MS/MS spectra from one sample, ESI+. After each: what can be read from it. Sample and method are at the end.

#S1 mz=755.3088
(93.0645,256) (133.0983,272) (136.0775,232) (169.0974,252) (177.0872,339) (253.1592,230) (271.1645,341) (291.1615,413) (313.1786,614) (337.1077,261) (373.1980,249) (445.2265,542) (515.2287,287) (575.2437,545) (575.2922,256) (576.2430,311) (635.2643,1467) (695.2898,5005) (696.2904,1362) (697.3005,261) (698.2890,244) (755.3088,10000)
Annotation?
Ion formula probably C34H52NaO17+. RT = 341 s.
Peak formulas, by exact mass: m/z 755.3088 C34H52NaO17+ precursor; m/z 697.3005 C32H50NaO15+; m/z 635.2643 C30H44NaO13+; m/z 575.2922 C24H47O15+; m/z 575.2437 C28H40NaO11+; m/z 515.2287 C19H40NaO14+; m/z 445.2265 C18H37O12+; m/z 337.1077 C20H17O5+; m/z 313.1786 C20H25O3+; m/z 253.1592 C18H21O+; m/z 177.0872 C9H14NaO2+

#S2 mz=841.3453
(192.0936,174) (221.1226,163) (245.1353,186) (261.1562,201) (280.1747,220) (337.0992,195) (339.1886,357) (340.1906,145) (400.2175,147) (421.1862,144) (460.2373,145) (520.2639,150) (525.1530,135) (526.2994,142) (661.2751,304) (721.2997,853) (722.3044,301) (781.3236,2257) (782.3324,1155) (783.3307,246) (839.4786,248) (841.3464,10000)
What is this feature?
Ion formula probably C38H58NaO19+. This scan alone may not settle the call. RT = 352 s.
Peak formulas, by exact mass: m/z 841.3464 C38H58NaO19+ precursor; m/z 781.3236 C36H54NaO17+; m/z 721.2997 C34H50NaO15+; m/z 421.1862 C22H29O8+; m/z 245.1353 C10H22NaO5+

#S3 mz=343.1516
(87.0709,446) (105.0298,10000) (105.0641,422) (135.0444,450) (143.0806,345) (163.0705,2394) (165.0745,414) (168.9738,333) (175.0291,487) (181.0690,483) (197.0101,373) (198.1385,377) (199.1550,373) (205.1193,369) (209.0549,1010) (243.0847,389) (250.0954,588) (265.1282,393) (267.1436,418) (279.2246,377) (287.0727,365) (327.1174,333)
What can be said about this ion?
Ion formula probably C20H23O5+. Much of the strong signal is not assigned to this ion. RT = 352 s

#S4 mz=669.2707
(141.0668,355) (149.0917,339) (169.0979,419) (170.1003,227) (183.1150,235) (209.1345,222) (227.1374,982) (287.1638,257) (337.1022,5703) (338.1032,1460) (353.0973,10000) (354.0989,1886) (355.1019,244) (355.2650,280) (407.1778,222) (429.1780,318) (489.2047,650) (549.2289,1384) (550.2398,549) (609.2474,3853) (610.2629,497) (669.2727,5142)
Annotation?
Ion formula probably C30H46NaO15+. RT = 329 s.
Peak formulas, by exact mass: m/z 669.2727 C30H46NaO15+ precursor; m/z 609.2474 C28H42NaO13+

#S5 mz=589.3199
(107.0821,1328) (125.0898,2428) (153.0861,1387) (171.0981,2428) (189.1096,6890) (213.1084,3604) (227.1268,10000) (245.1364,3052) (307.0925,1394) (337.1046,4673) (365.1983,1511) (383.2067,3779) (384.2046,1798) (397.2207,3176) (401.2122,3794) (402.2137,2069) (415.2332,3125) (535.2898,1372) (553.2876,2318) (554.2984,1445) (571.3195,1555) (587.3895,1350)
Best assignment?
The ion is C29H49O12+. This scan alone may not settle the call. Much of the strong signal is not assigned to this ion. RT = 357 s

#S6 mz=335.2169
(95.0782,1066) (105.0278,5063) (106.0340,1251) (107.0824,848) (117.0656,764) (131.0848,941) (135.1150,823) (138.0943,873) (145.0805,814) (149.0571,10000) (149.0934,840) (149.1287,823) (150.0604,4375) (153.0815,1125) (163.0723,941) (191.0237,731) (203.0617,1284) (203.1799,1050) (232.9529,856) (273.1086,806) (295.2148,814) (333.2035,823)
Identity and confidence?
By mass alone: 131.0848 C10H11+, 117.0656 C4H9N2O2+. RT = 344 s

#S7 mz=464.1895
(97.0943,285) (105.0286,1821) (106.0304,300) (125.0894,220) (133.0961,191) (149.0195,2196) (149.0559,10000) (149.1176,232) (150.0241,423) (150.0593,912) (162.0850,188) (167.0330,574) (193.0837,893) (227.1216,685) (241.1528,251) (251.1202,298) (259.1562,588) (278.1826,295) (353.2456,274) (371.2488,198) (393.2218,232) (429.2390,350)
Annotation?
The ion is C23H30NO9+. This scan alone may not settle the call. Much of the strong signal is not assigned to this ion. RT = 325 s

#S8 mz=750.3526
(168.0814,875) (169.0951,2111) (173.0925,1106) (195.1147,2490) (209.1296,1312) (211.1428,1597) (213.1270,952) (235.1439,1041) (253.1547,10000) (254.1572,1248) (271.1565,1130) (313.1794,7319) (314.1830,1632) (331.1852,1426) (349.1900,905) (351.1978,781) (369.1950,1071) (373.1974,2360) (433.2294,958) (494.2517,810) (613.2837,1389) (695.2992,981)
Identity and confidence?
Ion formula probably C34H56NO17+. This ion alone may not settle the call. Much of the strong signal is not assigned to this ion. RT = 342 s

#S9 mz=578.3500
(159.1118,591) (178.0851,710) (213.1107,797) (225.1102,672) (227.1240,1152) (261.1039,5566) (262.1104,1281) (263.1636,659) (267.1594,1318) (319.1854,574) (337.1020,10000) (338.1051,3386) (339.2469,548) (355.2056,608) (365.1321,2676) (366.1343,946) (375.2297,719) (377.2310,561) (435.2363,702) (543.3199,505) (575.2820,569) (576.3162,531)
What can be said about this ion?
Ion formula probably C28H52NO11+. This ion alone may not settle the call. RT = 351 s

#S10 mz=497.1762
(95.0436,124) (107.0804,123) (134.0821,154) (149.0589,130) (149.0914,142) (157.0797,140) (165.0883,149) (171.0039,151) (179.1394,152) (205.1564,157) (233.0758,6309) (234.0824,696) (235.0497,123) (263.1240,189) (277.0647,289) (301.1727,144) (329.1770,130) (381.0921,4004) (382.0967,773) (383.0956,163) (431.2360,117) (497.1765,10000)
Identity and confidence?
Ion formula probably C25H30NaO9+. This scan alone may not settle the call. RT = 356 s

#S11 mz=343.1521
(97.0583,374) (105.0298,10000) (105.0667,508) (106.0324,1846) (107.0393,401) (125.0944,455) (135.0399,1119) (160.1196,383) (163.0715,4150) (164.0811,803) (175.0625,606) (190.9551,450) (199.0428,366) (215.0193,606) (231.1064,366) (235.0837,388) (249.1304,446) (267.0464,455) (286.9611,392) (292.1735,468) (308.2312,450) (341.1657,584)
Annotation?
The ion is C20H23O5+. Much of the strong signal is not assigned to this ion. RT = 320 s

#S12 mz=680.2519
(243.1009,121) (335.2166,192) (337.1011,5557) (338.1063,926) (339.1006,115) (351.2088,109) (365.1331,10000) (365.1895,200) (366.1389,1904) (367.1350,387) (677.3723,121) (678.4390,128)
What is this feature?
Candidate ion formulas, none certain: C32H42NO15+ (90% of fragment height). RT = 348 s

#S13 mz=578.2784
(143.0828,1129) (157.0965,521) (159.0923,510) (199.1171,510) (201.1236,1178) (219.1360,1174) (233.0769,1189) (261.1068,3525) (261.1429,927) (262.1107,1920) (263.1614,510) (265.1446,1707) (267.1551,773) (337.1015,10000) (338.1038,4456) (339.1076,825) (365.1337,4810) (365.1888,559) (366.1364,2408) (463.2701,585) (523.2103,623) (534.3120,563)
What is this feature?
Ion formula probably C26H44NO13+. This ion alone may not settle the call. RT = 320 s

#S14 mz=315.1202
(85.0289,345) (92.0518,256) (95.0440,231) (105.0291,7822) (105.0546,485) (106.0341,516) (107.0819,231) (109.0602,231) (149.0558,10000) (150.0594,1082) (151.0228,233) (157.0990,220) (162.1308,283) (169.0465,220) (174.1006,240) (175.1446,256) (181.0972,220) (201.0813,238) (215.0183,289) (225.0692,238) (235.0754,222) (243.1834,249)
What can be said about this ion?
The ion is C18H19O5+. Much of the strong signal is not assigned to this ion. RT = 321 s

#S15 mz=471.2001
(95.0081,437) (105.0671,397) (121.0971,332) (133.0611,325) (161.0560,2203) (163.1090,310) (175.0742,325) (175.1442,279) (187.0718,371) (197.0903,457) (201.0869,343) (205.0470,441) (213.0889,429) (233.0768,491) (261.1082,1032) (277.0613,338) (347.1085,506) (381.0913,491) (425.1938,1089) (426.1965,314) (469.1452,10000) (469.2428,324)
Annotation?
Ion formula probably C24H32NaO8+. This scan alone may not settle the call. Much of the strong signal is not assigned to this ion. RT = 324 s

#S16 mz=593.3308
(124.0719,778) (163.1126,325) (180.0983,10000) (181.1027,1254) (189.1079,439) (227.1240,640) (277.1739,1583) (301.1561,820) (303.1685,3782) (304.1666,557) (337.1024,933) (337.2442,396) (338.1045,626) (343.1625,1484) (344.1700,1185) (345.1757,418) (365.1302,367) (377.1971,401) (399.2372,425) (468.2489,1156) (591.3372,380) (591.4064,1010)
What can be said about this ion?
[M+H]+ of C33H44N4O6; best candidate, uncertain: Urobilinogen, CCC1=C(C)C(Cc2[nH]c(Cc3[nH]c(CC4NC(=O)C(C)=C4CC)c(C)c3CCC(=O)O)c(CCC(=O)O)c2C)NC1=O. RT = 343 s.
Chance of each structure for C33H44N4O6 [M+H]+: 60% Urobilinogen, CCC1=C(C)C(Cc2[nH]c(Cc3[nH]c(CC4NC(=O)C(C)=C4CC)c(C)c3CCC(=O)O)c(CCC(=O)O)c2C)NC1=O; 6% CCC1=C(C)C(Cc2[nH]c(Cc3[nH]c(CC4NC(=O)C(CC)=C4C)c(C)c3CCC(=O)O)c(CCC(=O)O)c2C)NC1=O; 34% something else
Peak formulas, by exact mass: m/z 468.2489 C26H34N3O5+; m/z 399.2372 C22H31N4O3+; m/z 377.1971 C22H25N4O2+; m/z 343.1625 C19H23N2O4+; m/z 303.1685 C17H23N2O3+; m/z 277.1739 C12H25N2O5+; m/z 227.1240 C7H19N2O6+

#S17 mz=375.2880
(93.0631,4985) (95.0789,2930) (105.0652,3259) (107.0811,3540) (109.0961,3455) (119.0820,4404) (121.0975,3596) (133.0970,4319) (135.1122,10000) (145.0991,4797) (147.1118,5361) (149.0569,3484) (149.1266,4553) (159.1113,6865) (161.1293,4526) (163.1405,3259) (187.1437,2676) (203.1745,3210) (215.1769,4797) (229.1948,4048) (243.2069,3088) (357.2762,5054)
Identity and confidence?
The ion is C24H39O3+. Much of the strong signal is not assigned to this ion. RT = 338 s

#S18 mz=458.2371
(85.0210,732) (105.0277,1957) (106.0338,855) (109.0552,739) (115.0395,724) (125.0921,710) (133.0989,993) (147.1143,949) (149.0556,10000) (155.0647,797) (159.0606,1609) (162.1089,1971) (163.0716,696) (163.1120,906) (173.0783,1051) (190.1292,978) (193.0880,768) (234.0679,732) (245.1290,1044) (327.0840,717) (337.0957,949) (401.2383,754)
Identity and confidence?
By mass alone: 115.0395 C5H7O3+. RT = 334 s

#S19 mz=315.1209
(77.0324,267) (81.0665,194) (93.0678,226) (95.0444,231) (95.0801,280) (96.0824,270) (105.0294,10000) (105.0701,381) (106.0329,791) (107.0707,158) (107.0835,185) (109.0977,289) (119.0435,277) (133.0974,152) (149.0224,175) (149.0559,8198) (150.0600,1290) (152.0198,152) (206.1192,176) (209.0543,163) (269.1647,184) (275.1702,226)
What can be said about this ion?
The ion is C18H19O5+. This scan alone may not settle the call. Much of the strong signal is not assigned to this ion. RT = 350 s

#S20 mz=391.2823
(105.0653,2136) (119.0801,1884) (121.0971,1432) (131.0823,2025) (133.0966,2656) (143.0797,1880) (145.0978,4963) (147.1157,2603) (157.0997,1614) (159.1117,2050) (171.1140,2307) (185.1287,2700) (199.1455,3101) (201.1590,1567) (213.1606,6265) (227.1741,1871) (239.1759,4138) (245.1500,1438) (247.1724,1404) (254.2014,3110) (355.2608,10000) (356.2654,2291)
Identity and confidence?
The ion is C24H39O4+. This scan alone may not settle the call. Much of the strong signal is not assigned to this ion. RT = 328 s

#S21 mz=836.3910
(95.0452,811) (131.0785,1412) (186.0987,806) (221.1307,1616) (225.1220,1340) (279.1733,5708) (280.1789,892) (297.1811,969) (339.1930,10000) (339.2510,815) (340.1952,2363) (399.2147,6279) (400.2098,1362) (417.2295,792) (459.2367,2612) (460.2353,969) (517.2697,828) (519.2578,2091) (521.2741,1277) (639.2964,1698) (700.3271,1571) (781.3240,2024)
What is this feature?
Ion formula probably C38H62NO19+. This ion alone may not settle the call. RT = 352 s.
Peak formulas, by exact mass: m/z 639.2964 C32H47O13+; m/z 521.2741 C28H41O9+; m/z 519.2578 C28H39O9+; m/z 460.2353 C18H38NO12+; m/z 459.2367 C26H35O7+; m/z 400.2098 C23H30NO5+; m/z 399.2147 C24H31O5+; m/z 339.2510 C20H35O4+; m/z 339.1930 C22H27O3+; m/z 279.1733 C20H23O+; m/z 221.1307 C17H17+

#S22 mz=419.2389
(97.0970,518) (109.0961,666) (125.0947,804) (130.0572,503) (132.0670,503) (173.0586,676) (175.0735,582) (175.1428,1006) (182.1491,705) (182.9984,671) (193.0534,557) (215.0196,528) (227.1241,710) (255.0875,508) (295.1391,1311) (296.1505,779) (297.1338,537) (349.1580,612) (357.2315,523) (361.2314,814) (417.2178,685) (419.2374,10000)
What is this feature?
Ion formula probably C22H36NaO6+. This ion alone may not settle the call. RT = 323 s

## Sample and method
Sample origin: Homo sapiens
MS platform: maXis
Study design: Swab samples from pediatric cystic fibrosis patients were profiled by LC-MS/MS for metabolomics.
Method: maXis LC-MS/MS
Clinical group: pediatric cystic fibrosis
Project: Pediatric CF samples
Tags: Cystic fibrosis, pediatric
